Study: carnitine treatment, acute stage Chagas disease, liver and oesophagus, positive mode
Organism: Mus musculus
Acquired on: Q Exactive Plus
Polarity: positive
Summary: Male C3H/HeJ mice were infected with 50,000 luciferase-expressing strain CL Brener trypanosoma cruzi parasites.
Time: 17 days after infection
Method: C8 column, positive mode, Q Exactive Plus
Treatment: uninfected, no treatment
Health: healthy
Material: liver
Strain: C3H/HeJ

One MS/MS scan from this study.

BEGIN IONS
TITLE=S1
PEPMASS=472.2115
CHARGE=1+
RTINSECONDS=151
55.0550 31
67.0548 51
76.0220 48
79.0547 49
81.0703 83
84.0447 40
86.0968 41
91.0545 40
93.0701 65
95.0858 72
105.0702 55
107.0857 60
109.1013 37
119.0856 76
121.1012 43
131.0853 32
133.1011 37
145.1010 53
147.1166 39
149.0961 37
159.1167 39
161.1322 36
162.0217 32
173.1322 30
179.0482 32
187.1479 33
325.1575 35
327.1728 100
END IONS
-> Small ions: 173.1322 C13H17+, 161.1322 C12H17+, 159.1167 C12H15+, 147.1166 C11H15+, 145.1010 C11H13+, 133.1011 C10H13+, 131.0853 C10H11+, 121.1012 C9H13+, 119.0856 C9H11+, 109.1013 C8H13+, 107.0857 C8H11+, 105.0702 C8H9+, 95.0858 C7H11+, 93.0701 C7H9+, 91.0545 C7H7+, 86.0968 C5H12N+, 84.0447 C4H6NO+, 81.0703 C6H9+, 79.0547 C6H7+, 67.0548 C5H7+, 55.0550 C4H7+. Often a marker: 91.0545 (benzyl or tropylium), 84.0447 (glutamate or glutamine fragment); isomers are possible. Formula candidates: C21H34N3O7S+ (100% of fragment height). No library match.
